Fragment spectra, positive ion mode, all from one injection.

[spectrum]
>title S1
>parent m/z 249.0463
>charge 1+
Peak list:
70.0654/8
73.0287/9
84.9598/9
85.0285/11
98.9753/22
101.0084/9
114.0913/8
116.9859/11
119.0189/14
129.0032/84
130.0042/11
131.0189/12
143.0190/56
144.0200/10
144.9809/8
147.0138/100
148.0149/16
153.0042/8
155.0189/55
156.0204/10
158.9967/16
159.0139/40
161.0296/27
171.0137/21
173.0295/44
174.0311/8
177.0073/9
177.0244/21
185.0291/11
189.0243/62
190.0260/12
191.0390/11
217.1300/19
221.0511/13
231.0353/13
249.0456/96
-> Precursor loses H2O to 231.0353, CO to 221.0511, C2H4O2 to 189.0243. Ranked ion formulas (unconfirmed): C6H9N4O7+ (77% of fragment height). Top candidate: [M+H]+ of C6H8N4O7. Under C6H9N4O7+: assigned ions: 231.0353 C6H7N4O6+, 221.0511 C5H9N4O6+, 189.0243 C4H5N4O5+, 173.0295 C4H5N4O4+, 85.0285 C4H5O2+, 73.0287 C3H5O2+, 70.0654 C4H8N+. Retention 0.3 min.

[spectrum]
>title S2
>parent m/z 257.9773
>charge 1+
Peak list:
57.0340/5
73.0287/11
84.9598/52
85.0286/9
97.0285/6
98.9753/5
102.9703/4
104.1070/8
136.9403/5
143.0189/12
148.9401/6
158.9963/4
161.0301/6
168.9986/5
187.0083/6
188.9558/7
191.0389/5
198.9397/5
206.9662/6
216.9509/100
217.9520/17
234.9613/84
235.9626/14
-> Reads as inorganic or metal-containing ion. Confidence 0.80. Retention 0.3 min.

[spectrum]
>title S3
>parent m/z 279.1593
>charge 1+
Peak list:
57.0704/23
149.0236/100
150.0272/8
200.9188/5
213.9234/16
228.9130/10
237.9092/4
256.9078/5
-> C16H23O4+; most likely C16H22O4 as [M+H]+. No structure assigned. A better scan would help confirm this. Confidence 0.82. Retention 0.1 min.
Assigned peaks: 57.0704 C4H9+; 149.0236 C8H5O3+
Chance of each structure for C16H22O4 [M+H]+: Octyl hydrogen phthalate, CCCCCCCCOC(=O)c1ccccc1C(=O)O (23%); Diisobutyl phthalate, CC(C)COC(=O)c1ccccc1C(=O)OCC(C)C (9%); Dibutyl phthalate, CCCCOC(=O)c1ccccc1C(=O)OCCCC (4%); 2-Methyl butyl propyl phthalate, CCCOC(=O)c1ccccc1C(=O)OCC(C)CC (4%); none of these (60%)

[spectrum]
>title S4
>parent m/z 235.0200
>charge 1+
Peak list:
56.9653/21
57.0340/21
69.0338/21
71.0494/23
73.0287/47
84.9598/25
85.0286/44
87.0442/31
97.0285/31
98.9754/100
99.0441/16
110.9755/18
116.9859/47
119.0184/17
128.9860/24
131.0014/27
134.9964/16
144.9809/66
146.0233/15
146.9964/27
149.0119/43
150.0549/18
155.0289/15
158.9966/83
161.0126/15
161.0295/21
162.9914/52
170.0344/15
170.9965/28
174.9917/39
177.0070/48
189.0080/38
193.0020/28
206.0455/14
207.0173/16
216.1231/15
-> Fragments with one fitting formula: 85.0286 C4H5O2+, 73.0287 C3H5O2+, 57.0340 C3H5O+. Retention 0.3 min.

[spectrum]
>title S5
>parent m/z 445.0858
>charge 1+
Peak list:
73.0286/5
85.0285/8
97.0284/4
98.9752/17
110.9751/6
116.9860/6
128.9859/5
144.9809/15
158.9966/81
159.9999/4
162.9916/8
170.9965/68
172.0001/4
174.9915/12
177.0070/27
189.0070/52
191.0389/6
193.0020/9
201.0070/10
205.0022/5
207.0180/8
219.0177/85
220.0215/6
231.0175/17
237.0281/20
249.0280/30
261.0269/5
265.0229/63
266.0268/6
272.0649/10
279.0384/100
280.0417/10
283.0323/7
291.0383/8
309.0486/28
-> Precursor loses C6H12O6 to 265.0229. Fragments with one fitting formula: 85.0285 C4H5O2+. Retention 0.3 min.

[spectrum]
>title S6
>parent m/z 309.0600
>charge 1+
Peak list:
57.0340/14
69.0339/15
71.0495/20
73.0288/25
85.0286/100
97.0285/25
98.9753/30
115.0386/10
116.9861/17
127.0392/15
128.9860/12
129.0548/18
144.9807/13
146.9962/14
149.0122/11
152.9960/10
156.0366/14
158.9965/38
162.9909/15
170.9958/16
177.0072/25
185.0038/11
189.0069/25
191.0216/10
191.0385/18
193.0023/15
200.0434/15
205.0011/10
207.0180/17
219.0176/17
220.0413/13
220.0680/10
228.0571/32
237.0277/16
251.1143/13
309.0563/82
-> Fragments with one fitting formula: 115.0386 C5H7O3+, 85.0286 C4H5O2+, 73.0288 C3H5O2+, 57.0340 C3H5O+. Retention 0.3 min.

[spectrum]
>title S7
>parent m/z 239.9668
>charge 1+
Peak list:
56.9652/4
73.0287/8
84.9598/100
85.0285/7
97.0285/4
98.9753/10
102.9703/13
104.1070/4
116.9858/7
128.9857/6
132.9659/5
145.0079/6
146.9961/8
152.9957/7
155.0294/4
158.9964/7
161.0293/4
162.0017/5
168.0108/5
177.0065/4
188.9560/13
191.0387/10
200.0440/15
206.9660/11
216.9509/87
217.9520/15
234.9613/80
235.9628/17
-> Reads as inorganic or metal-containing ion. Confidence 0.80. Retention 0.3 min.

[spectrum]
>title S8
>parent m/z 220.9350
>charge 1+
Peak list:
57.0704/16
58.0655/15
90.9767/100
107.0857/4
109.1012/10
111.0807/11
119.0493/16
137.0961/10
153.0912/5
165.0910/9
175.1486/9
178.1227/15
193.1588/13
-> Not annotated. Retention 0.1 min.

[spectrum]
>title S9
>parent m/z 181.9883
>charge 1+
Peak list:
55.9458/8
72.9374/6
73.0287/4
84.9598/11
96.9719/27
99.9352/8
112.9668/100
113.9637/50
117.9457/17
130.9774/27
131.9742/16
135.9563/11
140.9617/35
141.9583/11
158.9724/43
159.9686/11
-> Reads as inorganic or metal-containing ion. Confidence 0.80. Retention 0.2 min.

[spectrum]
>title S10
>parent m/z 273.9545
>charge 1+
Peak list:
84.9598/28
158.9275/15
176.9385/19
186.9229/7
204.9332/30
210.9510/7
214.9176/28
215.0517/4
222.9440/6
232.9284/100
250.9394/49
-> Reads as inorganic or metal-containing ion. Confidence 0.80. Retention 0.2 min.

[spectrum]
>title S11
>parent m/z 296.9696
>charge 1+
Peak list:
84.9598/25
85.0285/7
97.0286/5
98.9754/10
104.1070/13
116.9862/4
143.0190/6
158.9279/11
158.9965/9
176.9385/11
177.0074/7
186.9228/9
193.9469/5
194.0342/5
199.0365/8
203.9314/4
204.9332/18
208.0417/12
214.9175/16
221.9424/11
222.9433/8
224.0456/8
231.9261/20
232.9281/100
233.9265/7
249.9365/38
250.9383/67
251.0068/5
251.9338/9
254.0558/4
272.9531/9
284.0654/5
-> Reads as inorganic or metal-containing ion. Confidence 0.80. Retention 0.2 min.

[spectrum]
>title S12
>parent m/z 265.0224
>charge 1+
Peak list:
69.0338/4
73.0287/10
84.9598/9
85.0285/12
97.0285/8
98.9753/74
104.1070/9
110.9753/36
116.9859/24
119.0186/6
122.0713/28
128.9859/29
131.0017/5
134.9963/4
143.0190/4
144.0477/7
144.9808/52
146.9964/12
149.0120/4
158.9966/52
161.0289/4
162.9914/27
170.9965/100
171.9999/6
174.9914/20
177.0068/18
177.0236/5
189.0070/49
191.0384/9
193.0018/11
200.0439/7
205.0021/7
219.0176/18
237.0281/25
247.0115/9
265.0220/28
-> Likely calcium adduct ion: CaC7H13O8+. Confidence 0.97. Retention 0.3 min.

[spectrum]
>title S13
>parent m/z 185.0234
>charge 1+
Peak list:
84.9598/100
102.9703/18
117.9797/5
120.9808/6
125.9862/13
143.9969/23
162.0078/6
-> Likely calcium adduct ion: CaC5H9N2O3+. Confidence 0.93. Retention 0.2 min.

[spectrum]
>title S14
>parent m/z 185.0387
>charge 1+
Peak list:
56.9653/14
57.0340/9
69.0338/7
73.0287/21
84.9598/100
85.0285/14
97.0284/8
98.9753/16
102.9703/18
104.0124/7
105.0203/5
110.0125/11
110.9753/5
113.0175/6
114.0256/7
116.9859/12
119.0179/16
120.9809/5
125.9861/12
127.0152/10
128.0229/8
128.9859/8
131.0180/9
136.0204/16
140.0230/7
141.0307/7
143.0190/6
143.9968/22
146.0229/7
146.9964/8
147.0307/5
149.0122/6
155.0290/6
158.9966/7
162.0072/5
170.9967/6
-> Fragments with one fitting formula: 85.0285 C4H5O2+, 73.0287 C3H5O2+, 57.0340 C3H5O+. Retention 0.3 min.

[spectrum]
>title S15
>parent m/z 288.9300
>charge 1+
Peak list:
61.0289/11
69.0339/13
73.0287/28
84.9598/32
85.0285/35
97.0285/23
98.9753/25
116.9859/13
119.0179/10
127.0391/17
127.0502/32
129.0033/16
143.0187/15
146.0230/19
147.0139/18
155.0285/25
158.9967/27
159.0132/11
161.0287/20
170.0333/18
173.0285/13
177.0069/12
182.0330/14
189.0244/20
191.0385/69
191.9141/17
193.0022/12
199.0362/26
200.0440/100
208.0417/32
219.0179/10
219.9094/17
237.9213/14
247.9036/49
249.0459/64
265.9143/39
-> Fragments with one fitting formula: 85.0285 C4H5O2+, 73.0287 C3H5O2+, 61.0289 C2H5O2+. Retention 0.2 min.

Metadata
MS platform: Q Exactive
Preparation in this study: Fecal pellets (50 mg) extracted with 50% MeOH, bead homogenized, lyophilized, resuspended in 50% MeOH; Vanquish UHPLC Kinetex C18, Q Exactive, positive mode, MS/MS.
Material: bedding
Run type: medium control
Study: ONR RatStudy
